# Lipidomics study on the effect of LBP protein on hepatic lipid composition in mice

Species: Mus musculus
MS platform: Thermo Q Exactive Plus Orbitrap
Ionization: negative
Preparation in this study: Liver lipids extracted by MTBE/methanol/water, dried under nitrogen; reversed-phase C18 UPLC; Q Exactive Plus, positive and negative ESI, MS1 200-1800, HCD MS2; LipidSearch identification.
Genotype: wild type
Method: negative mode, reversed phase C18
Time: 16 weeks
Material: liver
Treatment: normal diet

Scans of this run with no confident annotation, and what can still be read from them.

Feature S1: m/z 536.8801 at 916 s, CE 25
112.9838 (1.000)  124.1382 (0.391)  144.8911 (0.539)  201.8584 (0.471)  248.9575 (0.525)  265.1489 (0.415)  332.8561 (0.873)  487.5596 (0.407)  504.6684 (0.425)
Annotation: Reads as inorganic or metal-containing ion. Estimated probability 0.65.

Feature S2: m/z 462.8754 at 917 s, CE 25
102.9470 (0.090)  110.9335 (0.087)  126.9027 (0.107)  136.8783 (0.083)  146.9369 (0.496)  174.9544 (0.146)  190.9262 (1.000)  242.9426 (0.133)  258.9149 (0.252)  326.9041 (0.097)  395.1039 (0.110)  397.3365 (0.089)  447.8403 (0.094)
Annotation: Reads as inorganic or metal-containing ion. Estimated probability 0.80.

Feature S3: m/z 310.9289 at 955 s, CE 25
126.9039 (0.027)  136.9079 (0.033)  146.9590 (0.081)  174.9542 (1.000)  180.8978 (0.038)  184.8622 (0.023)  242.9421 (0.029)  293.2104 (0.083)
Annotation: Reads as inorganic or metal-containing ion. Estimated probability 0.80. The spectrum may be mixed.

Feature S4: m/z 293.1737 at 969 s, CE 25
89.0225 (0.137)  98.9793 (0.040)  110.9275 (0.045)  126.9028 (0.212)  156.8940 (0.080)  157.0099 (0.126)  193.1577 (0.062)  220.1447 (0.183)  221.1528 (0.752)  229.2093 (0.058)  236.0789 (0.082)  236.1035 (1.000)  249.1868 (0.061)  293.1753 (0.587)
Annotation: Candidate ion formulas, none certain: C17H25O4- 0.86. If C17H25O4-: assigned ions: 221.1528 C14H21O2-, 193.1577 C13H21O-. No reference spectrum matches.

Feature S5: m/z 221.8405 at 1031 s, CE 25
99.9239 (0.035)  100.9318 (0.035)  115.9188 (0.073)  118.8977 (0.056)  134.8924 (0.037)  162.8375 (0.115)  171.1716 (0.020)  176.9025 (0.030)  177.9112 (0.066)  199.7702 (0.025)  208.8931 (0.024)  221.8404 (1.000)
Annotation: Reads as inorganic or metal-containing ion. Estimated probability 0.80.

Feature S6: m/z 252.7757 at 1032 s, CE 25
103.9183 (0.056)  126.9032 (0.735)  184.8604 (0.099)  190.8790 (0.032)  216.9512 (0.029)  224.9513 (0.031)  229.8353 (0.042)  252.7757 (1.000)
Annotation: Reads as inorganic or metal-containing ion. Estimated probability 0.80.

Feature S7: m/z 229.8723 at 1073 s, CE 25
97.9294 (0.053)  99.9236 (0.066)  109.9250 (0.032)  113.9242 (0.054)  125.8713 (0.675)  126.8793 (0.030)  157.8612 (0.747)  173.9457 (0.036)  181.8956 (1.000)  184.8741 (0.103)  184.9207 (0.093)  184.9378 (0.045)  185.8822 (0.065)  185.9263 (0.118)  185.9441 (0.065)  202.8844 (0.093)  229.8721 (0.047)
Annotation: Reads as inorganic or metal-containing ion. Estimated probability 0.80. The spectrum may be mixed.

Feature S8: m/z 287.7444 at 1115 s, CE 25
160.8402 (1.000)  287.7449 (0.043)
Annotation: Reads as inorganic or metal-containing ion. Estimated probability 0.65.
